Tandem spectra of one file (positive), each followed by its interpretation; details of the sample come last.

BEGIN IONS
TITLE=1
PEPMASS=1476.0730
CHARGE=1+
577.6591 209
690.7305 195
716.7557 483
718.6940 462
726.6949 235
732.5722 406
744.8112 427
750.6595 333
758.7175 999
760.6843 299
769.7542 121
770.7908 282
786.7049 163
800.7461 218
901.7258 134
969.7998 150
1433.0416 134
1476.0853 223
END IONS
Tentative composition C84H153N2O14P2+. Another ion of the same compound would help confirm this. Some main peaks are unassigned, so the spectrum may be mixed. Observed at 3405 s.

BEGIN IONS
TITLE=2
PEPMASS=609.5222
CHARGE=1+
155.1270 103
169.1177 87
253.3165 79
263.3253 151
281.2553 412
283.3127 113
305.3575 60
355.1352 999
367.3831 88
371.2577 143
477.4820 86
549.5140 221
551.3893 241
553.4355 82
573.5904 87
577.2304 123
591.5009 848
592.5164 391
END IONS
Tentative composition C41H69O3+. Another ion of the same compound would help confirm this. Some main peaks are unassigned, so the spectrum may be mixed. Observed at 2844 s.

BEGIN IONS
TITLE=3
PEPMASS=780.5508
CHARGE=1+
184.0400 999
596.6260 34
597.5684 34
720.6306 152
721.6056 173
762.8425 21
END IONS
Ion C44H79NO8P+, likely [M+H]+ of C44H78NO8P; structure open. Class: Glycerophospholipids. Observed at 2994 s.
Fragment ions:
184.0400 = C11H6NO2+

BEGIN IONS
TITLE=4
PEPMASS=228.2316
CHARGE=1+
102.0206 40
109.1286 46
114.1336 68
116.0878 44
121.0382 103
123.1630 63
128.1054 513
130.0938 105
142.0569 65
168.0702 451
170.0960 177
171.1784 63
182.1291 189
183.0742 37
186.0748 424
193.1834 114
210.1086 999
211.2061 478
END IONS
Tentative composition C14H30NO+. Some main peaks are unassigned, so the spectrum may be mixed. Observed at 2901 s.

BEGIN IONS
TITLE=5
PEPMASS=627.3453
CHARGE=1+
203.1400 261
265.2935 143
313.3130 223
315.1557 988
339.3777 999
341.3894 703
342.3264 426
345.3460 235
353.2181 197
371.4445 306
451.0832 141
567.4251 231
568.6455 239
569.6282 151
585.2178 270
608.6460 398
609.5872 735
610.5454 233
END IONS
No formula scored well. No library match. Observed at 2917 s.

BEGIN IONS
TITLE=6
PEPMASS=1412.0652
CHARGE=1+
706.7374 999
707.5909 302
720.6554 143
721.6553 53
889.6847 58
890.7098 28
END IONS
Tentative composition C76H153N2O16P2+. Another ion of the same compound would help confirm this. Some main peaks are unassigned, so the spectrum may be mixed. Observed at 3068 s.

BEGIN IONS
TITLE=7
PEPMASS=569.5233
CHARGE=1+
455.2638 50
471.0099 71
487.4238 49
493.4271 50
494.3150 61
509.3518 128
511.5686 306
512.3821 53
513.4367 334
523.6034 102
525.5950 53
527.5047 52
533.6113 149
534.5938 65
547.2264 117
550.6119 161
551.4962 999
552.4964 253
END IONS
Tentative composition C34H69N2O4+. Observed at 3061 s.

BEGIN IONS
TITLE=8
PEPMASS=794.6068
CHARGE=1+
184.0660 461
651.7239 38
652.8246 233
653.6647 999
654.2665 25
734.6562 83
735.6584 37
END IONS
Tentative composition C46H85NO7P+. This scan alone may not settle the call. Some main peaks are unassigned, so the spectrum may be mixed. Observed at 3390 s.

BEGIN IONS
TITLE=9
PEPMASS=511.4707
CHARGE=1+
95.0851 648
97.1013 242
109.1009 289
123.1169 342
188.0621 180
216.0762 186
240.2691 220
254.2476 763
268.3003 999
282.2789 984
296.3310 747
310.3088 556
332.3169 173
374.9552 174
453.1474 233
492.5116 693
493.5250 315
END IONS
Tentative composition C32H63O4+. This scan alone may not settle the call. Observed at 3083 s.

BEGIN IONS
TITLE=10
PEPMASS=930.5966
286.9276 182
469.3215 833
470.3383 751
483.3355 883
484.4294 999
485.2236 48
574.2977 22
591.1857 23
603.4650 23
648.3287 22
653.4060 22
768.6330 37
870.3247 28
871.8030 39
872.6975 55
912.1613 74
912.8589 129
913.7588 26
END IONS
Tentative composition C49H87NO13P+. What was isolated is the M+2 isotope of that ion. Observed at 2975 s.

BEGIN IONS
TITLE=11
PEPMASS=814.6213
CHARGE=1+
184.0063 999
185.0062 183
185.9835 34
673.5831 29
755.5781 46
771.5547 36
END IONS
Tentative composition C46H87NO8P+. What was isolated is the M+2 isotope of that ion. Observed at 3415 s.

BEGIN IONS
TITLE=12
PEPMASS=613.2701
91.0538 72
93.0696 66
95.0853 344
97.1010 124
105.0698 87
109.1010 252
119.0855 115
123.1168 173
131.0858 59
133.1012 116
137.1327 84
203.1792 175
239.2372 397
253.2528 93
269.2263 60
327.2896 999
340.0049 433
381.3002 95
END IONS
Fragments with one fitting formula: 137.1327 C10H17+, 133.1012 C10H13+, 131.0858 C10H11+, 123.1168 C9H15+, 119.0855 C9H11+, 109.1010 C8H13+, 105.0698 C8H9+, 97.1010 C7H13+, 95.0853 C7H11+, 93.0696 C7H9+, 91.0538 C7H7+. No formula scored well. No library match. Observed at 2872 s.

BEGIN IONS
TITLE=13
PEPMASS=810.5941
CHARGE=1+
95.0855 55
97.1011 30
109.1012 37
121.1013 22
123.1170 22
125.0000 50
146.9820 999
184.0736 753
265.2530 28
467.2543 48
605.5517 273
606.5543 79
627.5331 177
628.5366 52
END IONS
Fragments with one fitting formula: 95.0855 C7H11+. No formula scored well. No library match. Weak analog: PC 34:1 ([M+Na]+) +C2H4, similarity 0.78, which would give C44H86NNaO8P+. Observed at 3503 s.

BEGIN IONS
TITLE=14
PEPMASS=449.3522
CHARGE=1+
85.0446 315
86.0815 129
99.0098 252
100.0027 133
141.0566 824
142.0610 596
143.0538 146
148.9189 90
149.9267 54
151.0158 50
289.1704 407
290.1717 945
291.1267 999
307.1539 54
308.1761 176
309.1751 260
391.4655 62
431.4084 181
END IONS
Fragments with one fitting formula: 142.0610 C5H8N3O2+, 100.0027 C3H2NO3+. No formula scored well. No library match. Observed at 2816 s.

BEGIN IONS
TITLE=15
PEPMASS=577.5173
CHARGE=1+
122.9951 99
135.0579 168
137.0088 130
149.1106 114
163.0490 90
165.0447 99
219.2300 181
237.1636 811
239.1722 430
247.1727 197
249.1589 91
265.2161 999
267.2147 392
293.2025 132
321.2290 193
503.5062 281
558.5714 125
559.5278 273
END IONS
Tentative composition C37H69O4+. Observed at 2969 s.

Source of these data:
Sample origin: Homo sapiens
MS platform: LTQ Orbitrap Velos
Material: Calu-3 2B4 cells
Method: lipidomics, positive mode
Time: 12 hours
Treatment: mock infection
Dataset: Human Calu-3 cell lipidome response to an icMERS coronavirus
